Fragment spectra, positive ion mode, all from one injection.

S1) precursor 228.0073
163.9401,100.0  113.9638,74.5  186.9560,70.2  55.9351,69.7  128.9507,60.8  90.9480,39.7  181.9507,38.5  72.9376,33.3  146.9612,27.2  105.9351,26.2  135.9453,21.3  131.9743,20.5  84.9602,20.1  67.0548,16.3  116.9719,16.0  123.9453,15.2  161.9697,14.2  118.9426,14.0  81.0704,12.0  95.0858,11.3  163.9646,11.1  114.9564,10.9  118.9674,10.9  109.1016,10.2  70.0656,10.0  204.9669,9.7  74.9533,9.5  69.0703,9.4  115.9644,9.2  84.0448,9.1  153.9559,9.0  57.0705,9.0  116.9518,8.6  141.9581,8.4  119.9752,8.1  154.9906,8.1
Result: Likely inorganic or metal-containing ion. Eluted at 6.3 min.

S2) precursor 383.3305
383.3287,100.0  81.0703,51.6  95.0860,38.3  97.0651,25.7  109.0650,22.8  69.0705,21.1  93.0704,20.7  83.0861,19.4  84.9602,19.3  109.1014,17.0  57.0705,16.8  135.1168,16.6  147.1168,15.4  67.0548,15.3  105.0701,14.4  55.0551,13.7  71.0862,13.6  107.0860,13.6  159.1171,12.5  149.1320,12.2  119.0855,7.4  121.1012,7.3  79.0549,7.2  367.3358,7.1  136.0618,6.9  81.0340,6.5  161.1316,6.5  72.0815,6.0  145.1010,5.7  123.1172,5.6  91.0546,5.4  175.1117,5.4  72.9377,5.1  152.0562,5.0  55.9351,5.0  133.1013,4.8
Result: Small ions: 109.1014 C8H13+, 109.0650 C7H9O+, 97.0651 C6H9O+, 95.0860 C7H11+, 93.0704 C7H9+, 83.0861 C6H11+, 81.0703 C6H9+, 69.0705 C5H9+. Eluted at 6.3 min.

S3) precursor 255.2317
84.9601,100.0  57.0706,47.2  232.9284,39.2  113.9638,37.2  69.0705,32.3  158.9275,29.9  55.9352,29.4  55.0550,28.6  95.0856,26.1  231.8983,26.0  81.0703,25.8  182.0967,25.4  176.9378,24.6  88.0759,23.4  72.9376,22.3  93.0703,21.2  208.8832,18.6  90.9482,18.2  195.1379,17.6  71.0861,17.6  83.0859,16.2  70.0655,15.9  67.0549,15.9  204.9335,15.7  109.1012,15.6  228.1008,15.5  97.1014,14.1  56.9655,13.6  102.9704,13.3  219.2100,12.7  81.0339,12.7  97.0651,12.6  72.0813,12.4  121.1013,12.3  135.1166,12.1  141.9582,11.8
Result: Small ions: 95.0856 C7H11+, 83.0859 C6H11+, 81.0703 C6H9+, 71.0861 C5H11+, 69.0705 C5H9+, 67.0549 C5H7+, 57.0706 C4H9+, 55.0550 C4H7+. Eluted at 6.3 min.

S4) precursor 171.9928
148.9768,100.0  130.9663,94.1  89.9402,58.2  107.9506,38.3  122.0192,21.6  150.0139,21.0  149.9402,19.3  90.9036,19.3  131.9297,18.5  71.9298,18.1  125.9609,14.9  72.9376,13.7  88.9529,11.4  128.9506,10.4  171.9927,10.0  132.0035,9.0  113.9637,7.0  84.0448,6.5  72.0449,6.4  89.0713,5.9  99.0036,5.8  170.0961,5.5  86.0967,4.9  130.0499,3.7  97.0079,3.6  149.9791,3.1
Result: Likely inorganic or metal-containing ion. Eluted at 6.3 min.

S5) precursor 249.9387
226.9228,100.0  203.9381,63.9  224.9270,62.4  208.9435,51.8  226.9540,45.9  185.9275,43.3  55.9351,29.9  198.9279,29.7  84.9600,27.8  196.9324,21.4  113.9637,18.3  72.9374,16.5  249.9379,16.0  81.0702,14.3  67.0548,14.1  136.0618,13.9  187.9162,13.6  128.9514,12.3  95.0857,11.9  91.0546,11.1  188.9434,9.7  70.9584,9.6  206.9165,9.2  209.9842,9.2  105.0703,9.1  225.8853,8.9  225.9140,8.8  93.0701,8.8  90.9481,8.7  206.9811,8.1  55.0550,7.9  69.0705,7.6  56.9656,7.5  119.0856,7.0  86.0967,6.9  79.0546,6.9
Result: Likely inorganic or metal-containing ion. Eluted at 6.3 min.

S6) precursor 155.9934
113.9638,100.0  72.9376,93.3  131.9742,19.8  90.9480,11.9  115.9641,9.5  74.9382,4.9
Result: Likely inorganic or metal-containing ion. Eluted at 6.3 min.

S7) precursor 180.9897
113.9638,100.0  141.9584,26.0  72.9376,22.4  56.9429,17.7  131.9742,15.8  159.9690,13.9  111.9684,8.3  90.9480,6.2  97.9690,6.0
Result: Likely inorganic or metal-containing ion. Eluted at 6.3 min.

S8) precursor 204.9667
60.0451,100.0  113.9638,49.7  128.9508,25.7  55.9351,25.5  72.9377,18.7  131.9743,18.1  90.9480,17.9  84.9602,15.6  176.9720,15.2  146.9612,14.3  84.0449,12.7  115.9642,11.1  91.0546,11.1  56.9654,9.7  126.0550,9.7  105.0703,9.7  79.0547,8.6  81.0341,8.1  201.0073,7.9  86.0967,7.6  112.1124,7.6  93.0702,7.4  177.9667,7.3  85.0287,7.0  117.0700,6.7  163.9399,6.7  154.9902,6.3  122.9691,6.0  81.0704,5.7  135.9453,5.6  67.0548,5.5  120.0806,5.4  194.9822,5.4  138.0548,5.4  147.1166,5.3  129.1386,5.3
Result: Probably not a sample metabolite as such: iron adduct ion, FeC4H7NO5+. Eluted at 6.3 min.

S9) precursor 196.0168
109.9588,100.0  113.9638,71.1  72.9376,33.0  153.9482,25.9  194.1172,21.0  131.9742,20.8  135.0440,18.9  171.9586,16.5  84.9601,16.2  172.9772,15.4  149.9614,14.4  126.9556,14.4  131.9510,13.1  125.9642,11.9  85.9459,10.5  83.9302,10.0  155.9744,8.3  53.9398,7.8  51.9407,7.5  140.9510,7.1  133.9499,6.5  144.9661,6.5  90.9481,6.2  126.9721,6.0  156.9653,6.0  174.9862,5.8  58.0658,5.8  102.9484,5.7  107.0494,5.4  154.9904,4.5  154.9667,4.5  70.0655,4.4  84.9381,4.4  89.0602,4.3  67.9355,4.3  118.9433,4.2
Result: Likely inorganic or metal-containing ion. Eluted at 6.3 min.

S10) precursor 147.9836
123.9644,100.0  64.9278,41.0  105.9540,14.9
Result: Likely inorganic or metal-containing ion. Eluted at 6.3 min.

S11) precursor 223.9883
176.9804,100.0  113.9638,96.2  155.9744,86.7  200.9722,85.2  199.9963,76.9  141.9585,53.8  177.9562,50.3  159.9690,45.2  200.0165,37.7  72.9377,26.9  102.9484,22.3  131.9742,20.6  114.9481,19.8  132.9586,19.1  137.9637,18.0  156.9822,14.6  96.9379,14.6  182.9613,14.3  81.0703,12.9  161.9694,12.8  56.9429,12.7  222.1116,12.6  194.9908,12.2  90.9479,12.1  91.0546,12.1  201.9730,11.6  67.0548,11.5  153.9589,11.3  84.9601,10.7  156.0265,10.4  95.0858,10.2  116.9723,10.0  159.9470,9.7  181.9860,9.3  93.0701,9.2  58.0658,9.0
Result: Likely inorganic or metal-containing ion. Eluted at 6.3 min.

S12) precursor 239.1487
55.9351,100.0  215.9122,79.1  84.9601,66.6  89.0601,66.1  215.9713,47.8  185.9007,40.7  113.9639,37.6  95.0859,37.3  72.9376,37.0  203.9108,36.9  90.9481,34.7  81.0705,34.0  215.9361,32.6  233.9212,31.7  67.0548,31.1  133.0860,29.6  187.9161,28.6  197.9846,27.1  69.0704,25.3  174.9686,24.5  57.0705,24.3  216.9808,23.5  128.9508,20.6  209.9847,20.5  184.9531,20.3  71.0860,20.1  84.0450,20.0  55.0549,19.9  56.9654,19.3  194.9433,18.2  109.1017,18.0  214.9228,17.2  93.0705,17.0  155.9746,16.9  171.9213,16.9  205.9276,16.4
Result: Tentative composition C10H23O6+. This scan alone may not settle the call. Some main peaks are unassigned, so the spectrum may be mixed. Eluted at 6.4 min.

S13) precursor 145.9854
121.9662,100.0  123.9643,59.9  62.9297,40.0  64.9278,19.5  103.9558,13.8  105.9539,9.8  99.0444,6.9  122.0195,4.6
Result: Likely inorganic or metal-containing ion. Eluted at 6.4 min.

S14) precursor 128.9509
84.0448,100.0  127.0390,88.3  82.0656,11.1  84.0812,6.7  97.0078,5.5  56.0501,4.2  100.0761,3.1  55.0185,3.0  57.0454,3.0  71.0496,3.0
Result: Tentative composition C2H3Cl2O2+. This spectrum alone may not be enough to confirm it. Some main peaks are unassigned, so the spectrum may be mixed. Eluted at 6.4 min.

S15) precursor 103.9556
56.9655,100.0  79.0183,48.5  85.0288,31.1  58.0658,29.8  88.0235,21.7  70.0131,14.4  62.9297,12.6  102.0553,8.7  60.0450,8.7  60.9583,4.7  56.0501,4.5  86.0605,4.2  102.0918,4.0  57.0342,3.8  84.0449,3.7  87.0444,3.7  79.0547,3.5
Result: No confident match or formula. Eluted at 6.4 min.

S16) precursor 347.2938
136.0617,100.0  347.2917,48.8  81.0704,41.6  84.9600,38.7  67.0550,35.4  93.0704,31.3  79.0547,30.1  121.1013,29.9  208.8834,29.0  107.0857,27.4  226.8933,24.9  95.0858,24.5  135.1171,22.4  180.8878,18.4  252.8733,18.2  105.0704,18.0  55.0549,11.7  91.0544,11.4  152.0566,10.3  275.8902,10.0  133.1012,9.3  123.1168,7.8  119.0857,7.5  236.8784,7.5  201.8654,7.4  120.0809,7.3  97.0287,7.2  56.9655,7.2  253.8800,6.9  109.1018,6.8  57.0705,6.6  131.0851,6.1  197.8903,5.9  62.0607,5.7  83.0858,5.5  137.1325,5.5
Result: Tentative composition C23H39O2+. Eluted at 6.4 min.

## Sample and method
Source: Mus musculus
Mass spectrometer: Q Exactive Plus
Preparation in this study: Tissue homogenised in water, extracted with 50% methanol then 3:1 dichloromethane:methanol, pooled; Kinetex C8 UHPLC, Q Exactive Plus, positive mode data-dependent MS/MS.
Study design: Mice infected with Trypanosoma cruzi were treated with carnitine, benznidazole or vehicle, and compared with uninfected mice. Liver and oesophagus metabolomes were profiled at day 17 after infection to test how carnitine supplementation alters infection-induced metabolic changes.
Run details: strain: C3H/HeJ; treatment: infected, vehicle (water); method: C8 column, positive mode, Q Exactive Plus; time: 17 days after infection; material: oesophagus; health: acute Chagas disease
Data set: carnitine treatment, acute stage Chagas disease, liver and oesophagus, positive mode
